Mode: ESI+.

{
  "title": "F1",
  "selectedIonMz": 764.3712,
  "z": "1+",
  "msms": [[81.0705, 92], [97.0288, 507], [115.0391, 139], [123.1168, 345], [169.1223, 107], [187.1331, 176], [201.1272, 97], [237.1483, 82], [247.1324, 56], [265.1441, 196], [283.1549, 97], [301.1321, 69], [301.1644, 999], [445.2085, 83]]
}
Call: Assigned ions: 301.1644 C15H25O6+, 97.0288 C5H5O2+. Ion formula probably C35H58NO17+. RT 318 s.

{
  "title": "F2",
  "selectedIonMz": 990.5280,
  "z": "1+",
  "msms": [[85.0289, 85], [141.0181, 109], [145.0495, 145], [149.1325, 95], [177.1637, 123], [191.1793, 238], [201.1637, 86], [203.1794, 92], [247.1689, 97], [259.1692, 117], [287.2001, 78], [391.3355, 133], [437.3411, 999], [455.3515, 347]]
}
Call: Main product ions: 455.3515 C30H47O3+, 437.3411 C30H45O2+, 391.3355 C29H43+, 191.1793 C14H23+, 177.1637 C13H21+, 145.0495 C6H9O4+. Tentatively CC1(C)CCC2(C(=O)OC3OC(CO)C(O)C(O)C3O)CCC3(C)C(=CCC4C5(C)CCC(OC6OC(C(=O)O)C(O)C(O)C6OC6OC(CO)C(O)C(O)C6O)C(C)(CO)C5CCC43C)C2C1 or a related isomer (C48H76O20, [M+NH4]+). Likely class: Prenol lipids. RT 318 s.
Candidates for C48H76O20 [M+NH4]+, with the chance of each: CC1(C)CCC2(C(=O)OC3OC(CO)C(O)C(O)C3O)CCC3(C)C(=CCC4C5(C)CCC(OC6OC(C(=O)O)C(O)C(O)C6OC6OC(CO)C(O)C(O)C6O)C(C)(CO)C5CCC43C)C2C1, p=0.10; CC1(C)CCC2(C(=O)OC3OC(CO)C(O)C(O)C3O)CCC3(C)C(=CCC4C5(C)CCC(OC6OC(C(=O)O)C(O)C(OC7OC(CO)C(O)C(O)C7O)C6O)C(C)(CO)C5CCC43C)C2C1, p=0.03; other, p=0.87

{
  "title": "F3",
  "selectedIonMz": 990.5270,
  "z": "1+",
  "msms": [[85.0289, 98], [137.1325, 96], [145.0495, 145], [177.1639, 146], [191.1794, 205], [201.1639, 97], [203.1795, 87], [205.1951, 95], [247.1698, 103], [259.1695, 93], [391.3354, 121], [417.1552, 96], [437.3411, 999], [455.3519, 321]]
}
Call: Main product ions: 455.3519 C30H47O3+, 437.3411 C30H45O2+, 191.1794 C14H23+, 177.1639 C13H21+. Tentatively CC1(C)CCC2(C(=O)OC3OC(CO)C(O)C(O)C3O)CCC3(C)C(=CCC4C5(C)CCC(OC6OC(C(=O)O)C(O)C(O)C6OC6OC(CO)C(O)C(O)C6O)C(C)(CO)C5CCC43C)C2C1 or a related isomer (C48H76O20, [M+NH4]+). Likely class: Prenol lipids. RT 320 s.
Candidates for C48H76O20 [M+NH4]+, with the chance of each: CC1(C)CCC2(C(=O)OC3OC(CO)C(O)C(O)C3O)CCC3(C)C(=CCC4C5(C)CCC(OC6OC(C(=O)O)C(O)C(O)C6OC6OC(CO)C(O)C(O)C6O)C(C)(CO)C5CCC43C)C2C1, p=0.10; CC1(C)CCC2(C(=O)OC3OC(CO)C(O)C(O)C3O)CCC3(C)C(=CCC4C5(C)CCC(OC6OC(C(=O)O)C(O)C(OC7OC(CO)C(O)C(O)C7O)C6O)C(C)(CO)C5CCC43C)C2C1, p=0.03; other, p=0.87

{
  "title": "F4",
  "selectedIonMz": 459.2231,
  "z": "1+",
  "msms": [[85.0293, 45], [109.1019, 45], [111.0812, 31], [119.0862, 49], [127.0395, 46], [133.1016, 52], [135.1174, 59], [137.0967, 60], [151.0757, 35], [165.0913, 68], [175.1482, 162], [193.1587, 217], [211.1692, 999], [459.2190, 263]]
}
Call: Fragment formulas: 211.1692 C13H23O2+, 193.1587 C13H21O+, 175.1482 C13H19+, 165.0913 C10H13O2+. Tentatively CC1=CC(=O)CC(C)(C)C1CCC(C)OC1OC(COC(=O)CC(=O)O)C(O)C(O)C1O or a related isomer (C22H34O10, [M+H]+). Likely class: Fatty Acyls. RT 321 s.
Candidates for C22H34O10 [M+H]+, with the chance of each: CC1=CC(=O)CC(C)(C)C1CCC(C)OC1OC(COC(=O)CC(=O)O)C(O)C(O)C1O, p=0.67; other, p=0.33

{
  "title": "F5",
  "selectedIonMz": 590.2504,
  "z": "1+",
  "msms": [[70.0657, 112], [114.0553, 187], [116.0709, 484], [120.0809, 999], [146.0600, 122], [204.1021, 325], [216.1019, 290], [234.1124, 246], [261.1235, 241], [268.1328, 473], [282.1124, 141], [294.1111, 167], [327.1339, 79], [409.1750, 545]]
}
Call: Ion formula probably C32H36N3O8+. This ion alone may not settle the call. RT 324 s.

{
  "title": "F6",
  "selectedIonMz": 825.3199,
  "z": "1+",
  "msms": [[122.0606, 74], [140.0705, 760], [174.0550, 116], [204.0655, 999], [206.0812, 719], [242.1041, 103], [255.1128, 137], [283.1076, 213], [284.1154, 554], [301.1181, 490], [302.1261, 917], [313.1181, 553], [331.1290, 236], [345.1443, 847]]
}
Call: Low-mass fragments fit 140.0705 C7H10NO2+, 122.0606 C7H8NO+. RT 325 s.

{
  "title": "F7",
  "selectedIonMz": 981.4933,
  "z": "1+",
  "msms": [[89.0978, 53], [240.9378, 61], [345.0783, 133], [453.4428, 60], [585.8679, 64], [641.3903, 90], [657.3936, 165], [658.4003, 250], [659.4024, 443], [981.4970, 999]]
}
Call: Likely formula C48H76O19 ([M+Na]+, ion C48H76NaO19+). The selected precursor is its M+2 isotope peak. RT 327 s.

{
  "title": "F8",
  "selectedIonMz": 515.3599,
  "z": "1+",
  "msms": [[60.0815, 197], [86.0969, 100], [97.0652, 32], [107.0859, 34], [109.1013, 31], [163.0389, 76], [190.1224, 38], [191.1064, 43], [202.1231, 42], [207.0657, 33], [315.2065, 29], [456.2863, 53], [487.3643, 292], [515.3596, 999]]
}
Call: Precursor loses CO to 487.3643, C3H9N to 456.2863. Assigned ions: 487.3643 C28H47N4O3+, 60.0815 C3H10N+. Likely formula C29H46N4O4 ([M+H]+, ion C29H47N4O4+). RT 329 s.

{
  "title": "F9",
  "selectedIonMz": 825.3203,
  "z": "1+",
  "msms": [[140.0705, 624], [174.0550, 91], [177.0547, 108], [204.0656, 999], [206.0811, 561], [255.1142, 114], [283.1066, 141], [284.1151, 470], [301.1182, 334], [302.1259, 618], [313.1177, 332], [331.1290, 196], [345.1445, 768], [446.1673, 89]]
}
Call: Low-mass fragments fit 140.0705 C7H10NO2+. RT 331 s.

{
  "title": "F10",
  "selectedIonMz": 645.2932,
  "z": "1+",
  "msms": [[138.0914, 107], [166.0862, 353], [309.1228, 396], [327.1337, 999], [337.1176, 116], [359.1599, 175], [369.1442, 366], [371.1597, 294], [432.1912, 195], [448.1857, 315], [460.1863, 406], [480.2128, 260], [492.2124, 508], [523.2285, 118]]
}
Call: Assigned ions: 492.2124 C27H30N3O6+, 460.1863 C26H26N3O5+, 327.1337 C18H19N2O4+, 309.1228 C18H17N2O3+. Tentatively C=CC1=C(C)C(CC2=NC(=C3c4[nH]c(Cc5[nH]c(C=O)c(C)c5CCO)c(C)c4C(=O)C3C(=O)OC)C(CCC(=O)O)C2C)NC1=O or a related isomer (C35H40N4O8, [M+H]+). Likely class: Tetrapyrroles and derivatives. RT 336 s.
Candidates for C35H40N4O8 [M+H]+, with the chance of each: C=CC1=C(C)C(CC2=NC(=C3c4[nH]c(Cc5[nH]c(C=O)c(C)c5CCO)c(C)c4C(=O)C3C(=O)OC)C(CCC(=O)O)C2C)NC1=O, p=0.30; other, p=0.70

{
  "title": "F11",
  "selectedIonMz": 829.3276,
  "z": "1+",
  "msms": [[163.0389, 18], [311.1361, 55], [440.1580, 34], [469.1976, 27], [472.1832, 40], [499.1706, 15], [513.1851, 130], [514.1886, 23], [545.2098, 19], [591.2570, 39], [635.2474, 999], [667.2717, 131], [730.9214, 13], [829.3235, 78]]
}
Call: Tentatively C=CC1=C(C)C(Cc2[nH]c(C3c4[nH]c(Cc5[nH]c(C=O)c(C)c5CCOC5OC(CO)C(O)C(O)C5O)c(C)c4C(=O)C3C(=O)OC)c(CCC(=O)O)c2C)NC1=O or a related isomer (C41H50N4O13, [M+Na]+). Likely class: Tetrapyrroles and derivatives. RT 337 s.
Candidates for C41H50N4O13 [M+Na]+, with the chance of each: C=CC1=C(C)C(Cc2[nH]c(C3c4[nH]c(Cc5[nH]c(C=O)c(C)c5CCOC5OC(CO)C(O)C(O)C5O)c(C)c4C(=O)C3C(=O)OC)c(CCC(=O)O)c2C)NC1=O, p=0.33; C=CC1=C(C)C(Cc2[nH]c(C3c4[nH]c(Cc5[nH]c(C=O)c(C)c5CCO)c(C)c4C(=O)C3C(=O)OC)c(CCC(=O)OC3OC(CO)C(O)C(O)C3O)c2C)NC1=O (in silico), p=0.03; other, p=0.64

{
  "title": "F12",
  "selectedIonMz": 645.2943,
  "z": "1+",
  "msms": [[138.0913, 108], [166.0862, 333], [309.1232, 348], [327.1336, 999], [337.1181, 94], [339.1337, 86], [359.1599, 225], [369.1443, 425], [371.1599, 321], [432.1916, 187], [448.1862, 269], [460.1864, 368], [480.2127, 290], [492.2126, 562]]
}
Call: Peaks explained: 492.2126 C27H30N3O6+, 460.1864 C26H26N3O5+, 369.1443 C20H21N2O5+, 327.1336 C18H19N2O4+, 309.1232 C18H17N2O3+, 166.0862 C9H12NO2+. Tentatively C=CC1=C(C)C(CC2=NC(=C3c4[nH]c(Cc5[nH]c(C=O)c(C)c5CCO)c(C)c4C(=O)C3C(=O)OC)C(CCC(=O)O)C2C)NC1=O or a related isomer (C35H40N4O8, [M+H]+). Likely class: Tetrapyrroles and derivatives. RT 337 s.
Candidates for C35H40N4O8 [M+H]+, with the chance of each: C=CC1=C(C)C(CC2=NC(=C3c4[nH]c(Cc5[nH]c(C=O)c(C)c5CCO)c(C)c4C(=O)C3C(=O)OC)C(CCC(=O)O)C2C)NC1=O, p=0.30; other, p=0.70

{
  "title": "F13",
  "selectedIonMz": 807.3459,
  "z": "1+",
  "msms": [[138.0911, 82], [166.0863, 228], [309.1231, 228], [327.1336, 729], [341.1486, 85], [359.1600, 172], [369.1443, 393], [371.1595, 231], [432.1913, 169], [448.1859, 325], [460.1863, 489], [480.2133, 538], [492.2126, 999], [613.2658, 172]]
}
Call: Assigned ions: 492.2126 C27H30N3O6+, 327.1336 C18H19N2O4+. Tentatively C=CC1=C(C)C(Cc2[nH]c(C3c4[nH]c(Cc5[nH]c(C=O)c(C)c5CCOC5OC(CO)C(O)C(O)C5O)c(C)c4C(=O)C3C(=O)OC)c(CCC(=O)O)c2C)NC1=O or a related isomer (C41H50N4O13, [M+H]+). Likely class: Tetrapyrroles and derivatives. RT 338 s.
Candidates for C41H50N4O13 [M+H]+, with the chance of each: C=CC1=C(C)C(Cc2[nH]c(C3c4[nH]c(Cc5[nH]c(C=O)c(C)c5CCOC5OC(CO)C(O)C(O)C5O)c(C)c4C(=O)C3C(=O)OC)c(CCC(=O)O)c2C)NC1=O, p=0.59; other, p=0.41

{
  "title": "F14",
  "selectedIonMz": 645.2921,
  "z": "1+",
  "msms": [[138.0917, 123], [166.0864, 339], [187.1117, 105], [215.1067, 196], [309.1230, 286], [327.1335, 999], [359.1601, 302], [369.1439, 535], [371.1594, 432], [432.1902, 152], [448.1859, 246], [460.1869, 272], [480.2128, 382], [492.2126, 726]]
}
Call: Assigned ions: 492.2126 C27H30N3O6+, 369.1439 C20H21N2O5+, 327.1335 C18H19N2O4+. Tentatively C=CC1=C(C)C(CC2=NC(=C3c4[nH]c(Cc5[nH]c(C=O)c(C)c5CCO)c(C)c4C(=O)C3C(=O)OC)C(CCC(=O)O)C2C)NC1=O or a related isomer (C35H40N4O8, [M+H]+). Likely class: Tetrapyrroles and derivatives. RT 338 s.
Candidates for C35H40N4O8 [M+H]+, with the chance of each: C=CC1=C(C)C(CC2=NC(=C3c4[nH]c(Cc5[nH]c(C=O)c(C)c5CCO)c(C)c4C(=O)C3C(=O)OC)C(CCC(=O)O)C2C)NC1=O, p=0.30; other, p=0.70

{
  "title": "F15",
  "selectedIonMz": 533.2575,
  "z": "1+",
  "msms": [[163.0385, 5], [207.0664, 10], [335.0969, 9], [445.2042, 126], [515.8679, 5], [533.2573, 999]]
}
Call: Unknown. RT 339 s.

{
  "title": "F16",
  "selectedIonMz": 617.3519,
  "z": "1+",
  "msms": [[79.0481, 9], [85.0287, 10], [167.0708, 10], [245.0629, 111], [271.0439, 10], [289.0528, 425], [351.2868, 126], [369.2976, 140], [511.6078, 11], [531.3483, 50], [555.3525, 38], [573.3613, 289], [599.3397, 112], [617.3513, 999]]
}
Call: Precursor loses H2O to 599.3397, CO2 to 573.3613. Likely formula C29H54O12 ([M+Na]+, ion C29H54NaO12+). RT 340 s.

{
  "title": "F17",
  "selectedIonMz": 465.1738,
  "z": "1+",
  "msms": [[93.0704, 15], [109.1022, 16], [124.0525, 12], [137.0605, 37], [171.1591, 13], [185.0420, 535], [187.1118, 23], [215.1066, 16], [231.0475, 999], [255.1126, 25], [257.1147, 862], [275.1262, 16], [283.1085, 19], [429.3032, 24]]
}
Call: Ion formula probably C21H30NaO10+. RT 343 s.

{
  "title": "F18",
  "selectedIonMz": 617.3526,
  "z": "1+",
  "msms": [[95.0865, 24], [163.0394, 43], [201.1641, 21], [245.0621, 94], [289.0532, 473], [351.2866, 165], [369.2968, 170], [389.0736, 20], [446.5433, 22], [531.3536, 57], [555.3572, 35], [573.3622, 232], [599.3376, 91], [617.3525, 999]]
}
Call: Precursor loses CO2 to 573.3622. Likely formula C29H54O12 ([M+Na]+, ion C29H54NaO12+). RT 344 s.

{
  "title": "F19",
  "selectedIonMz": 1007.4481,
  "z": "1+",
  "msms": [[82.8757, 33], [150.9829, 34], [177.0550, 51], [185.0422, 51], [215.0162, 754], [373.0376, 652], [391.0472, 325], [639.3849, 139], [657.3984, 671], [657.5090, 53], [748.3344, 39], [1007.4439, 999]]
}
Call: Fragment formulas: 639.3849 C36H56NaO8+, 391.0472 C12H16NaO13+, 373.0376 C12H14NaO12+, 215.0162 C6H8NaO7+. Likely formula C48H72O21 ([M+Na]+, ion C48H72NaO21+). RT 344 s.

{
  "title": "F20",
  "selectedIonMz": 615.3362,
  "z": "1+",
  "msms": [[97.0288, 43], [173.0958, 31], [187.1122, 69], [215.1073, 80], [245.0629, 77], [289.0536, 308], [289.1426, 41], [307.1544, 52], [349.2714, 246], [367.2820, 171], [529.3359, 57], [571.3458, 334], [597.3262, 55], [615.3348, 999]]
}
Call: Precursor loses H2O to 597.3262, CO2 to 571.3458, C3H2O3 to 529.3359. Fragments: 571.3458 C28H52NaO10+, 289.0536 C9H14NaO9+. Likely formula C29H52O12 ([M+Na]+, ion C29H52NaO12+). RT 348 s.

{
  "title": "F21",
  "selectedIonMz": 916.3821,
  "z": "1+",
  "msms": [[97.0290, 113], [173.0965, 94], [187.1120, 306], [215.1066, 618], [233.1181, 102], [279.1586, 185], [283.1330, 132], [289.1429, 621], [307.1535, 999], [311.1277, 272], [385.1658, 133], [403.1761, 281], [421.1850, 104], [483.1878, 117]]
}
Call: Unknown. RT 348 s.

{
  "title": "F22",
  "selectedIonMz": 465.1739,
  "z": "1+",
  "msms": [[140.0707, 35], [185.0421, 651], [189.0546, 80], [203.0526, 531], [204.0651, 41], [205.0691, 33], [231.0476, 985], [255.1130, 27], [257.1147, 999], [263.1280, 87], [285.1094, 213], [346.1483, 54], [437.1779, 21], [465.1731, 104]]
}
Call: Precursor loses C6H12O6 to 285.1094. Fragment formulas: 285.1094 C15H18NaO4+, 263.1280 C15H19O4+, 257.1147 C14H18NaO3+, 231.0476 C7H12NaO7+, 203.0526 C6H12NaO6+, 185.0421 C6H10NaO5+. Ion formula probably C21H30NaO10+. RT 349 s.

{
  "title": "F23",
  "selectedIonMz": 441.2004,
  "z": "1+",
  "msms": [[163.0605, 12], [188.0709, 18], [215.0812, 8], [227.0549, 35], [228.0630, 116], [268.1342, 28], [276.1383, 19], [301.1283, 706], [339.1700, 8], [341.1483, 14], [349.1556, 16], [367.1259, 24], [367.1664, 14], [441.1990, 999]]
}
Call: Formula candidates: C22H30N2NaO6+ (score 0.24, explains 91%). RT 350 s.

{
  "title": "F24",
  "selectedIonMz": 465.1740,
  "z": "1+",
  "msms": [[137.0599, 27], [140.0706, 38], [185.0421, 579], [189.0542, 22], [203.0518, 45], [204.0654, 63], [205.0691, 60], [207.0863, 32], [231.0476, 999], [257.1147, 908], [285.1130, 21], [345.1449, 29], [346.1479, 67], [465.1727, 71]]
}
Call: Assigned ions: 257.1147 C14H18NaO3+, 231.0476 C7H12NaO7+, 185.0421 C6H10NaO5+. Ion formula probably C21H30NaO10+. RT 351 s.

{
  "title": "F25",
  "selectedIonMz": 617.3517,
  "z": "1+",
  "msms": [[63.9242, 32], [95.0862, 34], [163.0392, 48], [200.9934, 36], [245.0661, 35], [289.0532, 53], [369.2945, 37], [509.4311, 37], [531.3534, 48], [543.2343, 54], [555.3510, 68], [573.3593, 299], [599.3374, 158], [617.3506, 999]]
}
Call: Fragments: 573.3593 C28H54NaO10+, 555.3510 C28H52NaO9+. Likely formula C29H54O12 ([M+Na]+, ion C29H54NaO12+). RT 351 s.

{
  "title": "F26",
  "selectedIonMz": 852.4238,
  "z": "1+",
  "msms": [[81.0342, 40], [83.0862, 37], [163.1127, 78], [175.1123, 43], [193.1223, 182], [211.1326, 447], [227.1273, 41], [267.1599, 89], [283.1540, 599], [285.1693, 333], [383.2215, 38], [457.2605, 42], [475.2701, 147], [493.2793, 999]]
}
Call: Peaks explained: 493.2793 C27H41O8+, 283.1540 C15H23O5+. Likely formula C39H62O19 ([M+NH4]+, ion C39H66NO19+). RT 351 s.

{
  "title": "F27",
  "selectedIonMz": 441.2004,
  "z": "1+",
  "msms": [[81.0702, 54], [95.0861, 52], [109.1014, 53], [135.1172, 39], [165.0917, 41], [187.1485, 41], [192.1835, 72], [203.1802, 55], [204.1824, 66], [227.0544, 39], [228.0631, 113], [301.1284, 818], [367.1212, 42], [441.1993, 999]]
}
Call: Low-mass fragments fit 109.1014 C8H13+, 95.0861 C7H11+, 81.0702 C6H9+. RT 352 s.

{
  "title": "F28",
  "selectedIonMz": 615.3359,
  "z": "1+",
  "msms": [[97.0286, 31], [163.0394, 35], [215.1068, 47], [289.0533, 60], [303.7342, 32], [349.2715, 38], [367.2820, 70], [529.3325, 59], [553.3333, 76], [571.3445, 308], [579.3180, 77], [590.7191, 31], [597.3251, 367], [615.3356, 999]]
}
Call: Precursor loses H2O to 597.3251, CO2 to 571.3445. Assigned ions: 597.3251 C29H50NaO11+, 571.3445 C28H52NaO10+. Likely formula C29H52O12 ([M+Na]+, ion C29H52NaO12+). RT 352 s.

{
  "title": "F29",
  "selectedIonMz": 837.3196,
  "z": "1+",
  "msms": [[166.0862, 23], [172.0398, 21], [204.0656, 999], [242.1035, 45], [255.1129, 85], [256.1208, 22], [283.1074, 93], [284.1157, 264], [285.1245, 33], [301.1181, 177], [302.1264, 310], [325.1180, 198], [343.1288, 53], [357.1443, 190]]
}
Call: Assigned ions: 357.1443 C19H21N2O5+, 325.1180 C18H17N2O4+, 301.1181 C16H17N2O4+, 283.1074 C16H15N2O3+, 255.1129 C15H15N2O2+, 204.0656 C11H10NO3+. Ion formula probably C41H49N4O15+. RT 356 s.

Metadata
Source: Gardenia jasminoides
Mass spectrometer: Orbitrap Fusion
Sample: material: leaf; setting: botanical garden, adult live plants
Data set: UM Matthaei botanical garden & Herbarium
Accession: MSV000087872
